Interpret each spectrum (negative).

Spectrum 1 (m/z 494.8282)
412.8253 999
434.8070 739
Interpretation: Likely inorganic or metal-containing ion. Estimated probability 0.80. Retention time: 13 s. Energy setting: 30.

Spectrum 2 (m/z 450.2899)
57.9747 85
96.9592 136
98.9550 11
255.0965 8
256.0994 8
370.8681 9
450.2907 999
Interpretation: Ranked ion formulas (unconfirmed): C22H44NO6S- 0.27. Retention time: 28 s. Energy setting: 30.

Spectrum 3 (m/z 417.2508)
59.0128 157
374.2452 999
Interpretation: Ranked ion formulas (unconfirmed): C22H33N4O4- 0.32. Retention time: 30 s. Energy setting: 30.

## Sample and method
Organism or sample type: Mus musculus
MS platform: Thermo Q Exactive HF-X Orbitrap
Preparation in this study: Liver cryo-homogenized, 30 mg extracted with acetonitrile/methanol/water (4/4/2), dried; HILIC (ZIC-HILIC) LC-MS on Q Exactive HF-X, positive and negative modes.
Genotype: hepatic Pptc7 knockout
Method: HILIC negative mode
Treatment: fasting 18 h
Extract: acetonitrile/methanol/water 4/4/2
Material: Liver
Dataset: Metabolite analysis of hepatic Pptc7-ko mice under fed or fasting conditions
